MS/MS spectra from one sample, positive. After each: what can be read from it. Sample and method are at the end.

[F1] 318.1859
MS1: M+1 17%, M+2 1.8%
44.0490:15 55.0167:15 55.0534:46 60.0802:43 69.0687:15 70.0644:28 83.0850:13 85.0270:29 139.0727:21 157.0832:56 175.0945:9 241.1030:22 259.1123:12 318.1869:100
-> Probably CAR 8:1;O2, C15H27NO6, as [M+H]+. tR 378 s. CE 20.
Peak formulas, by exact mass: 318.1869: C15H28NO6+ precursor | 241.1030: C12H17O5+ (loss of C3H11NO) | 175.0945: C8H15O4+ | 157.0832: C8H13O3+ | 139.0727: C8H11O2+ | 85.0270: C4H5O2+ | 83.0850: C6H11+ | 70.0644: C4H8N+ | 69.0687: C5H9+ | 60.0802: C3H10N+ | 55.0534: C4H7+ | 55.0167: C3H3O+ | 44.0490: C2H6N+

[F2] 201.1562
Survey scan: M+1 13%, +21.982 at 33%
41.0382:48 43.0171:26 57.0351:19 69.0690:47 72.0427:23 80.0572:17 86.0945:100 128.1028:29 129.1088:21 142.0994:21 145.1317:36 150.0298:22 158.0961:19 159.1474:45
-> C10H21N2O2+; most likely C10H20N2O2 as [M+H]+. No structure assigned. Likely class: Carboxylic acids and derivatives. A better scan would help confirm this. tR 378 s. CE 20.
Ranked candidates for C10H20N2O2 [M+H]+: CCC(=O)NCCCCCNC(C)=O (in silico), p=0.19 | not listed, p=0.81
Peak formulas, by exact mass: 159.1474: C8H19N2O+ (loss of C2H2O) | 145.1317: C7H17N2O+ (loss of C3H4O) | 86.0945: C5H12N+ | 72.0427: C3H6NO+ | 69.0690: C5H9+ | 43.0171: C2H3O+ | 41.0382: C3H5+

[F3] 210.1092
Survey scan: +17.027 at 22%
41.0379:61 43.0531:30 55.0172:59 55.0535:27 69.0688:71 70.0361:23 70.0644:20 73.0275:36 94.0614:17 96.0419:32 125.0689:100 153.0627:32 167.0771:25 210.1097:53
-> The ion is C11H16NO3+. A better scan would help confirm this. tR 378 s. CE 20.
Peak formulas, by exact mass: 210.1097: C11H16NO3+ precursor | 73.0275: C3H5O2+ | 70.0644: C4H8N+ | 69.0688: C5H9+ | 55.0535: C4H7+ | 55.0172: C3H3O+ | 43.0531: C3H7+ | 41.0379: C3H5+

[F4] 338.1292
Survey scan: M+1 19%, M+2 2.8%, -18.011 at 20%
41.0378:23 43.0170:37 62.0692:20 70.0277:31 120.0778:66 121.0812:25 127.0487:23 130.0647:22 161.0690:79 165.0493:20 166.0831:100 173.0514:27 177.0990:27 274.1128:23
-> Best ion formula, uncertain: C15H20N3O6+. A better scan would help confirm this. tR 378 s. CE 20.
Ranked candidates for C15H19N3O6 [M+H]+: Asp-Gly-Phe, NC(CC(=O)O)C(=O)NCC(=O)NC(Cc1ccccc1)C(=O)O, p=0.12 | Gly-Asp-Phe, NCC(=O)NC(CC(=O)O)C(=O)NC(Cc1ccccc1)C(=O)O, p=0.05 | not listed, p=0.83
Peak formulas, by exact mass: 165.0493: C4H9N2O5+ | 161.0690: C9H9N2O+ | 130.0647: C9H8N+ | 127.0487: C5H7N2O2+ | 70.0277: C3H4NO+ | 43.0170: C2H3O+ | 41.0378: C3H5+

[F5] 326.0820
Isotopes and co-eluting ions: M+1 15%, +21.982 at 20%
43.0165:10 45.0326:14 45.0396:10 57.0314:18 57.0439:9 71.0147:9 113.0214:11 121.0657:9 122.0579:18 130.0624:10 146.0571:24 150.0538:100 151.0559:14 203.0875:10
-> Best ion formula, uncertain: C14H16NO8+. A better scan would help confirm this. tR 379 s. CE 20.
Peak formulas, by exact mass: 150.0538: C8H8NO2+ | 122.0579: C7H8NO+ | 121.0657: C8H9O+ | 113.0214: C5H5O3+ | 57.0314: C3H5O+ | 45.0326: C2H5O+ | 43.0165: C2H3O+

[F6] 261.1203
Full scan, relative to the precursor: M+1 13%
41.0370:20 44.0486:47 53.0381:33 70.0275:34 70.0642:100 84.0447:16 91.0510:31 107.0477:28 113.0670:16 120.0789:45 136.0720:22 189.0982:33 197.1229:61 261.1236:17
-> [M+H]+ of C14H16N2O3; a weak lead is cyclo(tyrosyl-prolyl), O=C1NC(Cc2ccc(O)cc2)C(=O)N2CCCC12 or something close to it. tR 379 s. CE 20.
Ranked candidates for C14H16N2O3 [M+H]+: cyclo(tyrosyl-prolyl), O=C1NC(Cc2ccc(O)cc2)C(=O)N2CCCC12, p=0.57 | not listed, p=0.43
Peak formulas, by exact mass: 261.1236: C14H17N2O3+ precursor | 120.0789: C8H10N+ | 107.0477: C7H7O+ | 91.0510: C2H7N2O2+ | 84.0447: C4H6NO+ | 70.0642: C4H8N+ | 70.0275: C3H4NO+ | 53.0381: C4H5+ | 44.0486: C2H6N+ | 41.0370: C3H5+

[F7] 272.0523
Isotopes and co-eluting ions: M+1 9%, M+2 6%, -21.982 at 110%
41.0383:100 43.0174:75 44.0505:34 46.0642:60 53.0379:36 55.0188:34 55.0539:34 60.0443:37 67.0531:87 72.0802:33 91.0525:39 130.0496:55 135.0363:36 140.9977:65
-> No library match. No confident formula. Fragments with one fitting formula: 72.0802 C4H10N+, 60.0443 C2H6NO+, 55.0539 C4H7+, 55.0188 C3H3O+, 46.0642 C2H8N+, 44.0505 C2H6N+, 43.0174 C2H3O+, 41.0383 C3H5+. tR 379 s. CE 20.

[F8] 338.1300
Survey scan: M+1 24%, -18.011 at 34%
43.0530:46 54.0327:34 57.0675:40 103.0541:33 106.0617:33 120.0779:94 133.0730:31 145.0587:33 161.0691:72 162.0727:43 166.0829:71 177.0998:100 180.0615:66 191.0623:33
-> Best ion formula, uncertain: C15H20N3O6+. A better scan would help confirm this. tR 379 s. CE 20.
Ranked candidates for C15H19N3O6 [M+H]+: Asp-Gly-Phe, NC(CC(=O)O)C(=O)NCC(=O)NC(Cc1ccccc1)C(=O)O, p=0.13 | Gly-Asp-Phe, NCC(=O)NC(CC(=O)O)C(=O)NC(Cc1ccccc1)C(=O)O, p=0.06 | not listed, p=0.81
Peak formulas, by exact mass: 180.0615: C4H10N3O5+ | 177.0998: C10H13N2O+ | 161.0691: C9H9N2O+ | 145.0587: C5H9N2O3+ | 103.0541: C8H7+ | 54.0327: C3H4N+ | 43.0530: C3H7+

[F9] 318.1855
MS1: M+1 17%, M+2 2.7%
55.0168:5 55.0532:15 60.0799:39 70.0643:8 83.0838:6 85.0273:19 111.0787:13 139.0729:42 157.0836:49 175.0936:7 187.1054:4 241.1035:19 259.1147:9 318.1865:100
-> Probably CAR 8:1;O2, C15H27NO6, as [M+H]+. tR 379 s. CE 20.
Peak formulas, by exact mass: 318.1865: C15H28NO6+ precursor | 259.1147: C12H19O6+ (loss of C3H9N) | 241.1035: C12H17O5+ (loss of C3H11NO) | 175.0936: C8H15O4+ | 157.0836: C8H13O3+ | 139.0729: C8H11O2+ | 111.0787: C7H11O+ | 85.0273: C4H5O2+ | 83.0838: C6H11+ | 70.0643: C4H8N+ | 60.0799: C3H10N+ | 55.0532: C4H7+ | 55.0168: C3H3O+

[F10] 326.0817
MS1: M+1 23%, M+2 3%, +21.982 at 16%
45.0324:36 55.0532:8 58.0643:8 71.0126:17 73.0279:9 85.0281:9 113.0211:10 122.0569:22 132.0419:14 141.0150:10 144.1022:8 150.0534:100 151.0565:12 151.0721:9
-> Best ion formula, uncertain: C14H16NO8+. A better scan would help confirm this. tR 379 s. CE 20.
Peak formulas, by exact mass: 150.0534: C8H8NO2+ | 132.0419: C8H6NO+ | 113.0211: C5H5O3+ | 85.0281: C4H5O2+ | 73.0279: C3H5O2+ | 71.0126: C3H3O2+ | 58.0643: C3H8N+ | 55.0532: C4H7+ | 45.0324: C2H5O+

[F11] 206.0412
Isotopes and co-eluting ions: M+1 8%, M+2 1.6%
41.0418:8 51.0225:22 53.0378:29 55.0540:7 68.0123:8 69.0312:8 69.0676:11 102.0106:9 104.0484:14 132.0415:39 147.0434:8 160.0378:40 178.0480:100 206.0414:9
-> The ion is C10H8NO4+. A better scan would help confirm this. tR 379 s. CE 20.
Ranked candidates for C10H7NO4 [M+H]+: xanthurenic acid, O=C(O)c1cc(O)c2cccc(O)c2n1, p=0.20 | not listed, p=0.80
Peak formulas, by exact mass: 206.0414: C10H8NO4+ precursor | 178.0480: C9H8NO3+ (loss of CO) | 160.0378: C9H6NO2+ (loss of CH2O2) | 147.0434: C9H7O2+ (loss of CHNO2) | 104.0484: C7H6N+ | 68.0123: C3H2NO+ | 53.0378: C4H5+ | 51.0225: C4H3+

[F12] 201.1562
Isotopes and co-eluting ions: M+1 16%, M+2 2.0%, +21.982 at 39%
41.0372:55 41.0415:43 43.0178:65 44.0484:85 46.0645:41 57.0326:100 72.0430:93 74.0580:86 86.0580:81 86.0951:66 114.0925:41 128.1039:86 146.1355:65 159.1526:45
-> C10H21N2O2+; most likely C10H20N2O2 as [M+H]+. No structure assigned. Likely class: Carboxylic acids and derivatives. A better scan would help confirm this. tR 379 s. CE 20.
Ranked candidates for C10H20N2O2 [M+H]+: CCC(=O)NCCCCCNC(C)=O (in silico), p=0.17 | not listed, p=0.83
Peak formulas, by exact mass: 114.0925: C6H12NO+ (loss of C4H9NO) | 86.0951: C5H12N+ | 86.0580: C4H8NO+ | 74.0580: C3H8NO+ | 72.0430: C3H6NO+ | 57.0326: C3H5O+ | 46.0645: C2H8N+ | 44.0484: C2H6N+ | 43.0178: C2H3O+ | 41.0372: C3H5+

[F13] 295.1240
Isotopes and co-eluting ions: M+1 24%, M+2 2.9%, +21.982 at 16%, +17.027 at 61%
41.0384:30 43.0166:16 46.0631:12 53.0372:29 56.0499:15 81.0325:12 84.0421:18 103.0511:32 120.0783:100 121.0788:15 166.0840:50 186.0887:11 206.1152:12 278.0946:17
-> Tentatively Glutamylphenylalanine, NC(CCC(=O)NC(Cc1ccccc1)C(=O)O)C(=O)O (C14H18N2O5, [M+H]+). Likely class: Carboxylic acids and derivatives. A better scan would help confirm this. tR 380 s. CE 20.
Ranked candidates for C14H18N2O5 [M+H]+: Glutamylphenylalanine, NC(CCC(=O)NC(Cc1ccccc1)C(=O)O)C(=O)O, p=0.54 | not listed, p=0.46
Peak formulas, by exact mass: 206.1152: C12H16NO2+ (loss of C2H3NO3) | 186.0887: C12H12NO+ | 166.0840: C9H12NO2+ | 103.0511: C3H7N2O2+ | 84.0421: C4H6NO+ | 81.0325: C5H5O+ | 56.0499: C3H6N+ | 53.0372: C4H5+ | 46.0631: C2H8N+ | 43.0166: C2H3O+ | 41.0384: C3H5+

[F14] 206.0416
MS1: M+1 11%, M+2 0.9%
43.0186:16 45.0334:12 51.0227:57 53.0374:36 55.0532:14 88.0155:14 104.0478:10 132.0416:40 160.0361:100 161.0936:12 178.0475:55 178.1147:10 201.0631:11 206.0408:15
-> The ion is C10H8NO4+. A better scan would help confirm this. tR 380 s. CE 20.

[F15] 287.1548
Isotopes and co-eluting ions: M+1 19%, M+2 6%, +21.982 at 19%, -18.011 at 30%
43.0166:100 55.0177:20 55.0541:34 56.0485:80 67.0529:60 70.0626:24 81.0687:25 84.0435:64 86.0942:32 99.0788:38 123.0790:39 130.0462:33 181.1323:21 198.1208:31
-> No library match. No confident formula. Fragments with one fitting formula: 86.0942 C5H12N+, 56.0485 C3H6N+, 55.0541 C4H7+, 55.0177 C3H3O+, 43.0166 C2H3O+. Possible markers: 86.0942 (leucine or isoleucine immonium). tR 380 s. CE 20.

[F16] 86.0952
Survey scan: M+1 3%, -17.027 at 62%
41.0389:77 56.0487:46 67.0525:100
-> Best ion formula, uncertain: C5H12N+. tR 380 s. CE 20.
Peak formulas, by exact mass: 56.0487: C3H6N+ (loss of C2H6) | 41.0389: C3H5+ (loss of C2H7N)

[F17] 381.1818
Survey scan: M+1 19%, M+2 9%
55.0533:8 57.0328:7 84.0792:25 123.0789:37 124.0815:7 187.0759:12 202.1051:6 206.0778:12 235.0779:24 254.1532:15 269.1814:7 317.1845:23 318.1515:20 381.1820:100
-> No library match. Formula candidates: C19H29N2O4S+ 0.32. Fragments with one fitting formula: 84.0792 C5H10N+, 57.0328 C3H5O+, 55.0533 C4H7+. Possible markers: 84.0792 (lysine or pipecolate immonium). tR 380 s. CE 20.

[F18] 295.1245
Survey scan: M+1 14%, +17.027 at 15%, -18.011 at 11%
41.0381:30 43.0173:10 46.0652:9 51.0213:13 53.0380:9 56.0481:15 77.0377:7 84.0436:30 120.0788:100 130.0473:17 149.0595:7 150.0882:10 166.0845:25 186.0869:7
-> Tentatively Glutamylphenylalanine, NC(CCC(=O)NC(Cc1ccccc1)C(=O)O)C(=O)O (C14H18N2O5, [M+H]+). Likely class: Carboxylic acids and derivatives. tR 380 s. CE 20.
Ranked candidates for C14H18N2O5 [M+H]+: Glutamylphenylalanine, NC(CCC(=O)NC(Cc1ccccc1)C(=O)O)C(=O)O, p=0.61 | not listed, p=0.39
Peak formulas, by exact mass: 166.0845: C9H12NO2+ | 149.0595: C9H9O2+ | 130.0473: C5H8NO3+ | 120.0788: C8H10N+ | 84.0436: C4H6NO+ | 77.0377: C6H5+ | 56.0481: C3H6N+ | 53.0380: C4H5+ | 51.0213: C4H3+ | 46.0652: C2H8N+ | 43.0173: C2H3O+ | 41.0381: C3H5+

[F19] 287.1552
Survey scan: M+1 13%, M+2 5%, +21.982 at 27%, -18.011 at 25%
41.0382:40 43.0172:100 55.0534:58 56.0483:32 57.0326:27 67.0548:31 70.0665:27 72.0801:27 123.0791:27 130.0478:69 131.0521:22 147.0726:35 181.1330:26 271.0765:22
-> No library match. No confident formula. Fragments with one fitting formula: 72.0801 C4H10N+, 70.0665 C4H8N+, 67.0548 C5H7+, 57.0326 C3H5O+, 56.0483 C3H6N+, 55.0534 C4H7+, 43.0172 C2H3O+, 41.0382 C3H5+. Possible markers: 70.0665 (proline immonium). tR 381 s. CE 20.

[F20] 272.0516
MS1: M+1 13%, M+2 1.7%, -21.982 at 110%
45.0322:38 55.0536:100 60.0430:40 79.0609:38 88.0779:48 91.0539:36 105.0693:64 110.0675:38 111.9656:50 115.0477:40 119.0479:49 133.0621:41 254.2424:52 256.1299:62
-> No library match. No confident formula. Fragments with one fitting formula: 115.0477 C4H7N2O2+, 60.0430 C2H6NO+, 55.0536 C4H7+, 45.0322 C2H5O+. tR 381 s. CE 20.

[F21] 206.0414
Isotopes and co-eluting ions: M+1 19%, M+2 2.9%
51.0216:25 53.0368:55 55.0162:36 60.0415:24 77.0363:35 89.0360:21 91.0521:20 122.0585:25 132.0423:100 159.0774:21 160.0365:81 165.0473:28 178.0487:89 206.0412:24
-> The ion is C10H8NO4+. A better scan would help confirm this. tR 381 s. CE 20.
Ranked candidates for C10H7NO4 [M+H]+: xanthurenic acid, O=C(O)c1cc(O)c2cccc(O)c2n1, p=0.20 | not listed, p=0.80
Peak formulas, by exact mass: 178.0487: C9H8NO3+ (loss of CO) | 132.0423: C8H6NO+ (loss of C2H2O3) | 122.0585: C7H8NO+ (loss of C3O3) | 91.0521: C7H7+ | 77.0363: C6H5+ | 55.0162: C3H3O+ | 53.0368: C4H5+ | 51.0216: C4H3+

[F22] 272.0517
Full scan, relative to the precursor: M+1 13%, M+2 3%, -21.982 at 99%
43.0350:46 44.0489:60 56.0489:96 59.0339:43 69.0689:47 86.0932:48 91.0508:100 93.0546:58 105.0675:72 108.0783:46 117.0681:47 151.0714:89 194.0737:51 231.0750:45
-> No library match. Formula candidates: C9H15NNaO5S+ 0.17. Fragments with one fitting formula: 69.0689 C5H9+, 56.0489 C3H6N+, 44.0489 C2H6N+. tR 381 s. CE 20.

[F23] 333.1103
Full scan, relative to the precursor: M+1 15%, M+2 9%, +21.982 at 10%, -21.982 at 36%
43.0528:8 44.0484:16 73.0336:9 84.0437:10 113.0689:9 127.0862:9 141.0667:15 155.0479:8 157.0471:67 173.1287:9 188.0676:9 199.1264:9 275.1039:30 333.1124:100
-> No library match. No confident formula. Fragments with one fitting formula: 44.0484 C2H6N+, 43.0528 C3H7+. tR 381 s. CE 20.

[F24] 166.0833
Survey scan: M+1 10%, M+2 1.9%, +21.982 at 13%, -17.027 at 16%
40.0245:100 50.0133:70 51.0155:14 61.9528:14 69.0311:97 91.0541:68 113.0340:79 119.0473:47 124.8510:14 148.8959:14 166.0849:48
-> Best ion formula, uncertain: C9H12NO2+. A better scan would help confirm this. Much of the strong signal is not assigned to this ion. tR 381 s. CE 20.

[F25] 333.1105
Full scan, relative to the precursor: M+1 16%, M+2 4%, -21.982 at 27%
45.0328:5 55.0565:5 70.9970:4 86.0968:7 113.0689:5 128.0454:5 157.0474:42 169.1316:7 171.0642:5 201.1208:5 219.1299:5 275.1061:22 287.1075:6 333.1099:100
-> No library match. Formula candidates: C13H21N2O6S+ 0.35. Mass differences fit CH2O2 to 287.1075. Fragments with one fitting formula: 86.0968 C5H12N+, 45.0328 C2H5O+. Possible markers: 86.0968 (leucine or isoleucine immonium). tR 382 s. CE 20.

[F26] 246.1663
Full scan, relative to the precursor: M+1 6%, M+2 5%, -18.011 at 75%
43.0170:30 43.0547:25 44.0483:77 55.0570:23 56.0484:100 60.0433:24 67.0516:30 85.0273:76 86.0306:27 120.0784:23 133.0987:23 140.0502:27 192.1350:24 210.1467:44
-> Best ion formula, uncertain: C12H24NO4+. A better scan would help confirm this. tR 382 s. CE 20.
Peak formulas, by exact mass: 210.1467: C12H20NO2+ (loss of 2 H2O) | 133.0987: C10H13+ | 120.0784: C8H10N+ | 85.0273: C4H5O2+ | 60.0433: C2H6NO+ | 56.0484: C3H6N+ | 44.0483: C2H6N+ | 43.0547: C3H7+ | 43.0170: C2H3O+

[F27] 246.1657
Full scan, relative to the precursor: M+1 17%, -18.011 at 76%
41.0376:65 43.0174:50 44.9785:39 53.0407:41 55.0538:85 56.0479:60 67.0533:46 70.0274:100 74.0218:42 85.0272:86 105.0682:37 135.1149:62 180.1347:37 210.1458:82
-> Best ion formula, uncertain: C12H24NO4+. A better scan would help confirm this. tR 382 s. CE 20.
Peak formulas, by exact mass: 210.1458: C12H20NO2+ (loss of 2 H2O) | 135.1149: C10H15+ | 105.0682: C8H9+ | 85.0272: C4H5O2+ | 74.0218: C2H4NO2+ | 70.0274: C3H4NO+ | 67.0533: C5H7+ | 56.0479: C3H6N+ | 55.0538: C4H7+ | 43.0174: C2H3O+ | 41.0376: C3H5+

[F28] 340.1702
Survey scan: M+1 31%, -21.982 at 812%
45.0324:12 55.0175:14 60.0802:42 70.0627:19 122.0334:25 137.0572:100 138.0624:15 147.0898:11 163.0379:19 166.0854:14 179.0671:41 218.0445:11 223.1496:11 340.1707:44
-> Best ion formula, uncertain: C17H26NO6+. A better scan would help confirm this. tR 382 s. CE 20.
Peak formulas, by exact mass: 340.1707: C17H26NO6+ precursor | 166.0854: C9H12NO2+ | 163.0379: C9H7O3+ | 137.0572: C8H9O2+ | 60.0802: C3H10N+ | 55.0175: C3H3O+ | 45.0324: C2H5O+

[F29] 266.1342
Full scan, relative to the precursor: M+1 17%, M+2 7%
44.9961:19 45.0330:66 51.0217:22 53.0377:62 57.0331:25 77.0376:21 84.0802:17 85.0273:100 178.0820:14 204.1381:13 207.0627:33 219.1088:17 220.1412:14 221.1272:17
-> The ion is C14H20NO4+. A better scan would help confirm this. tR 383 s. CE 20.
Peak formulas, by exact mass: 207.0627: C11H11O4+ (loss of C3H9N) | 204.1381: C13H18NO+ (loss of CH2O3) | 85.0273: C4H5O2+ | 84.0802: C5H10N+ | 77.0376: C6H5+ | 57.0331: C3H5O+ | 53.0377: C4H5+ | 51.0217: C4H3+ | 45.0330: C2H5O+ | 44.9961: CHO2+

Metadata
Organism or sample type: Homo sapiens
Mass spectrometer: Bruker TIMS tof MS
Extract: untreated raw urine
Material: urine
Run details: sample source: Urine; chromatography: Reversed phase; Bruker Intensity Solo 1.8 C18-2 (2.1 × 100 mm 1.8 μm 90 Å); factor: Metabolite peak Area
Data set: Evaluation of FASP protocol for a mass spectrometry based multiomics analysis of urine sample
